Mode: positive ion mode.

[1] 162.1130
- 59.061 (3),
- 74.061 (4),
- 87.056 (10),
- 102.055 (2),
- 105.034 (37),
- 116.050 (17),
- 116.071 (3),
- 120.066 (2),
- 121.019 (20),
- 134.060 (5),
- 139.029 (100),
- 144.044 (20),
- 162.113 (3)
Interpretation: Tentative composition C7H16NO3+. tR 184 s.

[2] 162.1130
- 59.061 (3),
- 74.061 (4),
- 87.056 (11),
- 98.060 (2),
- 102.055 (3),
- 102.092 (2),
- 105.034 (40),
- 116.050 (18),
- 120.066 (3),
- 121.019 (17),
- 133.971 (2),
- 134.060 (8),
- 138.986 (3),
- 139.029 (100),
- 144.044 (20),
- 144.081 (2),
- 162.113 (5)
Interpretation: Tentative composition C7H16NO3+. Another ion of the same compound would help confirm this. tR 185 s.

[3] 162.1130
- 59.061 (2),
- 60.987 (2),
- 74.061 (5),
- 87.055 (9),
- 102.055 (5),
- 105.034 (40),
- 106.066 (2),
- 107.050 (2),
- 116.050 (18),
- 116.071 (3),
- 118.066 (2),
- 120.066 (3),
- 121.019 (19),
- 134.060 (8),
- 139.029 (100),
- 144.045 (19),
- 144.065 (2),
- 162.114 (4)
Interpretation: Ion formula C7H16NO3+; adduct and structure open. This scan alone may not settle the call. tR 186 s.

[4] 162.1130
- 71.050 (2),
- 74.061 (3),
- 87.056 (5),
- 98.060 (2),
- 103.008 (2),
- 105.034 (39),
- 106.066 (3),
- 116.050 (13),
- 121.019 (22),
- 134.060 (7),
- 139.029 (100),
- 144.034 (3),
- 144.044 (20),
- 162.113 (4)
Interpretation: Ion formula C7H16NO3+; adduct and structure open. This scan alone may not settle the call. tR 186 s.

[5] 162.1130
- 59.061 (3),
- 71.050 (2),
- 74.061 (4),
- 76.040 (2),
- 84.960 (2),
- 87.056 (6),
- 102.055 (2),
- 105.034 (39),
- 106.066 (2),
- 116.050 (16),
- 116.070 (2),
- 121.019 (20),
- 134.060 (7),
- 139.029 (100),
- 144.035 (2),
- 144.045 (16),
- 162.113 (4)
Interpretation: Ion formula C7H16NO3+; adduct and structure open. This scan alone may not settle the call. tR 187 s.

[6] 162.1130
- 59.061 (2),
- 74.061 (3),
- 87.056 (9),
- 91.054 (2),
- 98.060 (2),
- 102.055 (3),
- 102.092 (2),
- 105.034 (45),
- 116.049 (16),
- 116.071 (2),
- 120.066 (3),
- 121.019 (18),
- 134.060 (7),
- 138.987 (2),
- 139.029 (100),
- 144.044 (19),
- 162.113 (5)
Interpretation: Ion formula C7H16NO3+; adduct and structure open. This scan alone may not settle the call. tR 187 s.

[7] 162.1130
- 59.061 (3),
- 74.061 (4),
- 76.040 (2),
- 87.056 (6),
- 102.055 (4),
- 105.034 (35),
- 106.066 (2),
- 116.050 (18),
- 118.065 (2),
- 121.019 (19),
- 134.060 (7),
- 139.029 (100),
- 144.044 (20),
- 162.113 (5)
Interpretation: Ion formula C7H16NO3+; adduct and structure open. This scan alone may not settle the call. tR 188 s.

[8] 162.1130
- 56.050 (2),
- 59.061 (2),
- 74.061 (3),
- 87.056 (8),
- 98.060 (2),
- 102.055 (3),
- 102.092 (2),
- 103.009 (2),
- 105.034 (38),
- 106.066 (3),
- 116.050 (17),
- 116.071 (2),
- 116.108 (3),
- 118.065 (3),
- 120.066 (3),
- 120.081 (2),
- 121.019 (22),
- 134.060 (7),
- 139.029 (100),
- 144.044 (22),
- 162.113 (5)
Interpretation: Tentative composition C7H16NO3+. tR 189 s.

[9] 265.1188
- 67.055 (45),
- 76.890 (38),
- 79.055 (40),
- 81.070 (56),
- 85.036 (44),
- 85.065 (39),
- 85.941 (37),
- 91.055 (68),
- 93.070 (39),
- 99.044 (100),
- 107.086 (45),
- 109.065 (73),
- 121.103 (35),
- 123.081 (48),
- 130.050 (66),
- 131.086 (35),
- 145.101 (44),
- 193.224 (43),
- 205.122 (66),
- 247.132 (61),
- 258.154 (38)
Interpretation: Tentative composition C13H17N2O4+. tR 189 s.
Peak formulas, by exact mass: 67.055 C5H7+; 79.055 C6H7+; 81.070 C6H9+; 85.065 C5H9O+; 91.055 C7H7+; 93.070 C7H9+; 99.044 C5H7O2+; 107.086 C8H11+; 109.065 C7H9O+; 123.081 C8H11O+; 130.050 C5H8NO3+; 131.086 C10H11+; 145.101 C11H13+
Chance of each structure for C13H16N2O4 [M+H]+: 8% C=CC=CC(C(=O)NC1CCC(=O)NC1=O)=C(C)O; 5% CN1C(=O)C(C(=O)CC2C=CCC2)C(=O)N(C)C1=O; 87% other

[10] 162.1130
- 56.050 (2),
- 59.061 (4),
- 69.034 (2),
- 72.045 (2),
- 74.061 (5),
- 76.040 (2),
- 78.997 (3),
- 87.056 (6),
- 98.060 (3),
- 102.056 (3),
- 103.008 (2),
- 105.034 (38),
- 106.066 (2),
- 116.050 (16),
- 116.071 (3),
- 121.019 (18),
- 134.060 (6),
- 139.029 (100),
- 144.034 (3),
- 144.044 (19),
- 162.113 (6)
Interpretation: Ion formula C7H16NO3+; adduct and structure open. This scan alone may not settle the call. tR 189 s.

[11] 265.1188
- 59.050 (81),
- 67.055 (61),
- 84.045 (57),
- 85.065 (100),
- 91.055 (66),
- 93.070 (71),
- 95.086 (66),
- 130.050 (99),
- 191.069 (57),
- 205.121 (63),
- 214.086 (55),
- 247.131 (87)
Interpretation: [M+H]+ of C13H16N2O4, probably Phenylacetylglutamine, NC(=O)CCC(NC(=O)Cc1ccccc1)C(=O)O. Class: Carboxylic acids and derivatives. tR 190 s.
Peak formulas, by exact mass: 59.050 C3H7O+; 67.055 C5H7+; 84.045 C4H6NO+; 85.065 C5H9O+; 91.055 C7H7+ benzyl/tropylium; 93.070 C7H9+ (piece *Cc1ccccc1); 95.086 C7H11+; 130.050 C5H8NO3+ (piece *C(CCC(N)=O)C(=O)O)
Chance of each structure for C13H16N2O4 [M+H]+: 81% Phenylacetylglutamine, NC(=O)CCC(NC(=O)Cc1ccccc1)C(=O)O; 19% other

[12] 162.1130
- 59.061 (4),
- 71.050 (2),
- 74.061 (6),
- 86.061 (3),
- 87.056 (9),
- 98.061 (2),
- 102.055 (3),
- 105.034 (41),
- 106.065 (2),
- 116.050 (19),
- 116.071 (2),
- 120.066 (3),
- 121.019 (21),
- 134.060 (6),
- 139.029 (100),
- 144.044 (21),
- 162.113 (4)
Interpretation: Tentative composition C7H16NO3+. tR 190 s.

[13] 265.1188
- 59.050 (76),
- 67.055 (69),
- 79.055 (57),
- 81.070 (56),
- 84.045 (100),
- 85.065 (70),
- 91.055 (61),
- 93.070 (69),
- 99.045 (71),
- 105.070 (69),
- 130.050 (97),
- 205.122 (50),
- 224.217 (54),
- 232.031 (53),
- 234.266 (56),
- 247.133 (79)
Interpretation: [M+H]+ of C13H16N2O4; a weak lead is Phenylacetylglutamine, NC(=O)CCC(NC(=O)Cc1ccccc1)C(=O)O or something close to it. tR 190 s.
Peak formulas, by exact mass: 59.050 C3H7O+; 67.055 C5H7+; 79.055 C6H7+; 81.070 C6H9+; 84.045 C4H6NO+; 85.065 C5H9O+; 91.055 C7H7+; 93.070 C7H9+; 99.045 C5H7O2+; 105.070 C8H9+; 130.050 C5H8NO3+
Chance of each structure for C13H16N2O4 [M+H]+: 33% Phenylacetylglutamine, NC(=O)CCC(NC(=O)Cc1ccccc1)C(=O)O; 67% other

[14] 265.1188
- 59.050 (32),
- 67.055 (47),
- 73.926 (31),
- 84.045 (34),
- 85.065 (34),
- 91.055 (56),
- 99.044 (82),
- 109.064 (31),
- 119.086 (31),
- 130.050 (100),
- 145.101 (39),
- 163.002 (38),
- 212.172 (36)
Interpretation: [M+H]+ of C13H16N2O4, probably Phenylacetylglutamine, NC(=O)CCC(NC(=O)Cc1ccccc1)C(=O)O. Class: Carboxylic acids and derivatives. tR 191 s.
Peak formulas, by exact mass: 59.050 C3H7O+; 67.055 C5H7+; 84.045 C4H6NO+; 85.065 C5H9O+; 91.055 C7H7+ benzyl/tropylium; 99.044 C5H7O2+; 109.064 C7H9O+; 119.086 C9H11+; 130.050 C5H8NO3+ (piece *C(CCC(N)=O)C(=O)O); 145.101 C11H13+
Chance of each structure for C13H16N2O4 [M+H]+: 84% Phenylacetylglutamine, NC(=O)CCC(NC(=O)Cc1ccccc1)C(=O)O; 16% other

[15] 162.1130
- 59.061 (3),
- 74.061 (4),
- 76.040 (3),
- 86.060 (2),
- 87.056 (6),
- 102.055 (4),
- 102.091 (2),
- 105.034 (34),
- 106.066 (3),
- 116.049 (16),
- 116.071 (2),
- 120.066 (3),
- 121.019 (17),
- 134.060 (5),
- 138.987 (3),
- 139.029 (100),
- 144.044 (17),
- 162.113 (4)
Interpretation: Ion formula C7H16NO3+; adduct and structure open. This scan alone may not settle the call. tR 191 s.

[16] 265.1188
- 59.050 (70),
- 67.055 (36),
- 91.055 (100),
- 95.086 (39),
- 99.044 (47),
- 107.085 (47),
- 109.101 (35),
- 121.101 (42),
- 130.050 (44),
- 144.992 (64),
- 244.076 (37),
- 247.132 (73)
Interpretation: [M+H]+ of C13H16N2O4; probably Phenylacetylglutamine, NC(=O)CCC(NC(=O)Cc1ccccc1)C(=O)O or a near isomer. This scan alone may not settle the call. tR 191 s.
Peak formulas, by exact mass: 59.050 C3H7O+; 67.055 C5H7+; 91.055 C7H7+; 95.086 C7H11+; 99.044 C5H7O2+; 107.085 C8H11+; 109.101 C8H13+; 121.101 C9H13+; 130.050 C5H8NO3+
Chance of each structure for C13H16N2O4 [M+H]+: 36% Phenylacetylglutamine, NC(=O)CCC(NC(=O)Cc1ccccc1)C(=O)O; 64% other

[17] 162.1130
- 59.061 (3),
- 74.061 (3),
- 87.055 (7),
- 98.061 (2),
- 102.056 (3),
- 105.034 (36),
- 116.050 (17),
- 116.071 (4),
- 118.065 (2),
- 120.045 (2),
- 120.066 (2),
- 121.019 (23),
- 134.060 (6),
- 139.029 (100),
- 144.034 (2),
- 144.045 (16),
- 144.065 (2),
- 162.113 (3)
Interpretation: Tentative composition C7H16NO3+. tR 192 s.

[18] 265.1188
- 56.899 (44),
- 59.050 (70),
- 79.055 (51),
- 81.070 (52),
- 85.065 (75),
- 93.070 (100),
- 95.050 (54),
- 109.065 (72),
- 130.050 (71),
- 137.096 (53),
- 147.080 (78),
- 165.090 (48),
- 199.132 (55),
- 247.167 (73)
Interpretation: Tentative composition C13H17N2O4+. tR 192 s.
Peak formulas, by exact mass: 59.050 C3H7O+; 79.055 C6H7+; 81.070 C6H9+; 85.065 C5H9O+; 93.070 C7H9+; 95.050 C6H7O+; 109.065 C7H9O+; 130.050 C5H8NO3+; 137.096 C9H13O+; 147.080 C10H11O+

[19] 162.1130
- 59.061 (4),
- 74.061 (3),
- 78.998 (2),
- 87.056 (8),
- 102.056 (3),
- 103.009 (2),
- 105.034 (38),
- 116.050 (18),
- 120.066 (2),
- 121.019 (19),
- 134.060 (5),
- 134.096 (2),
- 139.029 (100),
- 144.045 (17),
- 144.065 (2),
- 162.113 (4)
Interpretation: Ion formula C7H16NO3+; adduct and structure open. This scan alone may not settle the call. tR 192 s.

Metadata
Source given for the study: chemicals
Instrument: Q Exactive Plus
Method: positive mode, Q Exactive Plus
Setting: rinse
Material: skin swab extract
Treatment: carnitine spot, 10 uM
Extract: 50% ethanol
Dataset: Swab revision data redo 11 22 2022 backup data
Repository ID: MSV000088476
